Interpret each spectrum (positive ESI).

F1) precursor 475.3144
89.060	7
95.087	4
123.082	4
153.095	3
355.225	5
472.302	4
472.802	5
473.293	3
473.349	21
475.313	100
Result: Small ions: 89.060 C4H9O2+. Possible markers: 89.060 (polyethylene glycol unit). Retention time: 7.3 min.

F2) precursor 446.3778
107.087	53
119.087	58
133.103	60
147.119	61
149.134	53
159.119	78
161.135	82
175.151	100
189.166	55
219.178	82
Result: Small ions: 149.134 C11H17+. Retention time: 6.7 min.

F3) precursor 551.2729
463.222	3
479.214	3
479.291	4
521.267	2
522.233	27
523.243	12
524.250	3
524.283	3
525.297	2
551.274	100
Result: Mass differences fit C2H4 to 523.243. Tentative formulas, best first: C27H45NaO8P+ (73% of fragment height). Retention time: 7.0 min.

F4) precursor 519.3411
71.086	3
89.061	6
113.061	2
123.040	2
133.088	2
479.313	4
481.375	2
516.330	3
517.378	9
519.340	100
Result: Small ions: 89.061 C4H9O2+, 71.086 C5H11+. Possible markers: 89.061 (polyethylene glycol unit). Retention time: 7.3 min.

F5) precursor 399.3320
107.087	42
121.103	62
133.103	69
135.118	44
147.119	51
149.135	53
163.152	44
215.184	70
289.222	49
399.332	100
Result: No annotation. Retention time: 6.9 min.

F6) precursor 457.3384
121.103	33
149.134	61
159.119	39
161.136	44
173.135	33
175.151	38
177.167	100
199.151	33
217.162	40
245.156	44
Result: Ion formula probably C23H45N4O5+. The call may need more than this one scan. Much of the strong signal is not assigned to this ion. Retention time: 7.1 min.

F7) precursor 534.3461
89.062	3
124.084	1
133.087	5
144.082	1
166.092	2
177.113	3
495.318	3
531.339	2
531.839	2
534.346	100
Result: Small ions: 144.082 C10H10N+, 133.087 C6H13O3+. Possible markers: 133.087 (polyethylene glycol unit). Retention time: 6.8 min.

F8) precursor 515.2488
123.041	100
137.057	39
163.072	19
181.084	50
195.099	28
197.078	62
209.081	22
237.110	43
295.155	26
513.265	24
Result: Ion formula probably C21H35N6O9+. The call may need more than this one scan. Confidence 0.63. Retention time: 11.7 min.
Annotated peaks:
  181.084 C6H9N6O+
  195.099 C7H11N6O+
  209.081 C11H13O4+
  237.110 C9H13N6O2+
  295.155 C16H23O5+

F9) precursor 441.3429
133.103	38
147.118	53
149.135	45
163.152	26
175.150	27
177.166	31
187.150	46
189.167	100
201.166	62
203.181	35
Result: Unknown. Retention time: 7.7 min.

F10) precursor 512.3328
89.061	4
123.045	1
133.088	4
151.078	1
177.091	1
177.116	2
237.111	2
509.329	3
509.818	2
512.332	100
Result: Small ions: 123.045 C7H7O2+, 89.061 C4H9O2+. Possible markers: 89.061 (polyethylene glycol unit). Retention time: 6.8 min.

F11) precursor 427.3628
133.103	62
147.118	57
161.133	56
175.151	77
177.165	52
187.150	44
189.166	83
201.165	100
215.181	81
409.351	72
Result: Mass differences fit H2O to 409.351. Small ions: 161.133 C12H17+. Retention time: 8.1 min.

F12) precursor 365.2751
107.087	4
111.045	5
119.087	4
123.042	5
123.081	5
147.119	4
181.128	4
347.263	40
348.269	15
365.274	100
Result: Mass differences fit H2O to 347.263. Small ions: 111.045 C6H7O2+, 107.087 C8H11+. Retention time: 6.7 min.

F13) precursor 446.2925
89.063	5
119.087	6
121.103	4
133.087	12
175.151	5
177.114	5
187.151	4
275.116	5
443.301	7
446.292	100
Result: Small ions: 133.087 C6H13O3+. Possible markers: 133.087 (polyethylene glycol unit). Retention time: 6.9 min.

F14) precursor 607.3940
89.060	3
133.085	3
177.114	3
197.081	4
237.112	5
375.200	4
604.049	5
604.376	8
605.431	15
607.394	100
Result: Small ions: 89.060 C4H9O2+. Possible markers: 89.060 (polyethylene glycol unit). Retention time: 7.1 min.

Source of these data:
Organism: Ceratotherium simum simum
Mass spectrometer: maXis
Study design: Untargeted LC-MS/MS metabolomics of rhinoceros fecal extracts from a zoo, collected across many animals and time points. The design includes blanks, pooled QC, spiked QC and standard mixes.
Preparation in this study: Fecal samples extracted with methanol; C18 reversed-phase UHPLC on Bruker maXis QTOF, positive mode LC-MS/MS.
Extract: methanol
Material: feces
Method: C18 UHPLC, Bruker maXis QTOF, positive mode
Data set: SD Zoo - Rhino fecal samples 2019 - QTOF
